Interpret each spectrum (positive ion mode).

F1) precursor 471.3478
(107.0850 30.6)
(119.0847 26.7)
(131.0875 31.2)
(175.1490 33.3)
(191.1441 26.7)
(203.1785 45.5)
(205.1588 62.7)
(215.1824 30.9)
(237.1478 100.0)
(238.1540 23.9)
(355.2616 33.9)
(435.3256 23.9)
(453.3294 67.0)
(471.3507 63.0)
Precursor loses 2 H2O to 435.3256. Small ions: 119.0847 C9H11+, 107.0850 C8H11+. It comes off at 5.6 min.

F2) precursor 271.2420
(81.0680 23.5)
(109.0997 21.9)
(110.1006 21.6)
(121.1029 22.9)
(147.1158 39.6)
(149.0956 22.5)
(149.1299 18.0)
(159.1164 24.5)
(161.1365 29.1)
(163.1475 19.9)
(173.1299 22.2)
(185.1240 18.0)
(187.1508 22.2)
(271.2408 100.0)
Small ions: 163.1475 C12H19+, 159.1164 C12H15+. It comes off at 5.8 min.

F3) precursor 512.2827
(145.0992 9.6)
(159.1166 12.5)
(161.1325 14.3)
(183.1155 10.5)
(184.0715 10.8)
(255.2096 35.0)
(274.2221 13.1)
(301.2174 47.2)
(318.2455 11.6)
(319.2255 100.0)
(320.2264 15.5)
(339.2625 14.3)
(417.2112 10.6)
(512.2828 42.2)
Small ions: 161.1325 C12H17+, 159.1166 C12H15+. It comes off at 5.8 min.

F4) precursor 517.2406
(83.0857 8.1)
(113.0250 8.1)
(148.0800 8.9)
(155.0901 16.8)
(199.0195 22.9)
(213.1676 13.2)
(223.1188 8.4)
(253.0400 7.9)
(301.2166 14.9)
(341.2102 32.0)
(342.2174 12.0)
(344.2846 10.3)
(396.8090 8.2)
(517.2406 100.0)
Ion formula probably C26H38NaO9+. This scan alone may not settle the call. It comes off at 5.8 min.

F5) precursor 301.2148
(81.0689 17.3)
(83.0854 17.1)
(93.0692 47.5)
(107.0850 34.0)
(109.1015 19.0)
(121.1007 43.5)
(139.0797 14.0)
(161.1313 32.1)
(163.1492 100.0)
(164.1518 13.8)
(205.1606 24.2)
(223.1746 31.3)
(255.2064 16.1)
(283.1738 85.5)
Ion formula probably C20H29O2+. This scan alone may not settle the call. It comes off at 5.8 min.

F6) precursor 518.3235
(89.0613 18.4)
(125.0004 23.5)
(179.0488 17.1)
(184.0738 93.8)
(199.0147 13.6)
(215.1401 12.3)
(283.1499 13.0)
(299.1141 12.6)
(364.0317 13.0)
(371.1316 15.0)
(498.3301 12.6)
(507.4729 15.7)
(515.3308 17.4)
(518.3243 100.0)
Ion C26H49NO7P+, likely [M+H]+ of C26H48NO7P; structure open. It comes off at 5.8 min.

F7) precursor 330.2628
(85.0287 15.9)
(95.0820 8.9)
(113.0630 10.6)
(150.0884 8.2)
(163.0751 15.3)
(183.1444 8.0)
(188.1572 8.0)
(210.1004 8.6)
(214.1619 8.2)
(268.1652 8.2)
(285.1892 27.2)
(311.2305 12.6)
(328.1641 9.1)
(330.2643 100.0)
The ion is C18H36NO4+. This scan alone may not settle the call. It comes off at 5.9 min.

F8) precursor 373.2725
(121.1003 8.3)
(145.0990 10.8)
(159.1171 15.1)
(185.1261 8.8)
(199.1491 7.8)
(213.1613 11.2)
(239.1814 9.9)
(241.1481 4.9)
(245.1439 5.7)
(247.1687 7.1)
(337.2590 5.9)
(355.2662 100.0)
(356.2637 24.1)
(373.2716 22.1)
Ion formula probably C24H37O3+. It comes off at 6.0 min.

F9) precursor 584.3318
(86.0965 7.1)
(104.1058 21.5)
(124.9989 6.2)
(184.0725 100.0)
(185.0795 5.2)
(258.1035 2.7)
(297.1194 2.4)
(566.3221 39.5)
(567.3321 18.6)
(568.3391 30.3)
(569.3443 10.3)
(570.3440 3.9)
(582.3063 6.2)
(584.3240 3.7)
Ion C30H51NO8P+, likely [M+H]+ of C30H50NO8P; structure open. Class: Glycerophospholipids. Estimated probability 0.92. It comes off at 6.5 min.
Peaks:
86.0965 C5H12N+
104.1058 C5H14NO+
124.9989 C2H6O4P+
184.0725 C5H15NO4P+
185.0795 C9H13O4+
566.3221 C30H49NO7P+ (H2O lost)
567.3321 C30H50NO7P+•

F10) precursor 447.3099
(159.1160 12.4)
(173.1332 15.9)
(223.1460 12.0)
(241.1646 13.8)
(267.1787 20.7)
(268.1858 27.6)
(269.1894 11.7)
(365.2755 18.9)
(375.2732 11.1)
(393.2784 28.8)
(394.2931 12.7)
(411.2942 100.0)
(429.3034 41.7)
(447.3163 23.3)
The ion is C27H43O5+. It comes off at 6.6 min.

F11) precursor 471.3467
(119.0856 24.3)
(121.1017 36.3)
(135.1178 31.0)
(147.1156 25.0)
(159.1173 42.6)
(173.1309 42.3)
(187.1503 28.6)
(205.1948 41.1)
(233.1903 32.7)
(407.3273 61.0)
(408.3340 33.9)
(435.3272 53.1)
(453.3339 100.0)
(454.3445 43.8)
Ion formula probably C30H47O4+. This scan alone may not settle the call. It comes off at 6.7 min.

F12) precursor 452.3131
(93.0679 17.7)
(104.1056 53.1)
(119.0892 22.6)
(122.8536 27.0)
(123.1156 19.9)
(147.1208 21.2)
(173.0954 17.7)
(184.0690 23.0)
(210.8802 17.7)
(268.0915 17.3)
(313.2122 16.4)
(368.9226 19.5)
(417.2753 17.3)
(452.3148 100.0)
Ion formula probably C22H47NO6P+. It comes off at 6.9 min.

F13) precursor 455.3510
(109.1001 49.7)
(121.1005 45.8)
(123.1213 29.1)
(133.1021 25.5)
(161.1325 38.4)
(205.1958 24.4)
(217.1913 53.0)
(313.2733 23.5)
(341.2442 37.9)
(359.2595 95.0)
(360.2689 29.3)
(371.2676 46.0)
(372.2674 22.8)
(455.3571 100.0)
Small ions: 161.1325 C12H17+, 121.1005 C9H13+. It comes off at 7.9 min.

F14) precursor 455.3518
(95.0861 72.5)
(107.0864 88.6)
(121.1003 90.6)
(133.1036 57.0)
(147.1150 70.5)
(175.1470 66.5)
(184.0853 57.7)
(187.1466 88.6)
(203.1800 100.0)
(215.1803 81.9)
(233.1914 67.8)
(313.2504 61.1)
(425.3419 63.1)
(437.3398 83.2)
The ion is C30H47O3+. It comes off at 8.2 min.

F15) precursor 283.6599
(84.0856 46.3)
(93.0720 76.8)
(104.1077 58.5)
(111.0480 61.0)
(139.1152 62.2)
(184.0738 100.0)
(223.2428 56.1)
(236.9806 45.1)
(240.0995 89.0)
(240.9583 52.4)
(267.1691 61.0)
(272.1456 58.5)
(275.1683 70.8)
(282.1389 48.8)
Not annotated. It comes off at 8.3 min.

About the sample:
Organism: Homo sapiens
Mass spectrometer: maXis 4G
Preparation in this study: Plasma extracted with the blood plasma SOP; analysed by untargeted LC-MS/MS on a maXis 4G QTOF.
Clinical group: healthy
Material: blood plasma
Study: Nobel twin study blood plasma
Keywords: blood, serum, twins, NAFLD, Cirrhosis
MassIVE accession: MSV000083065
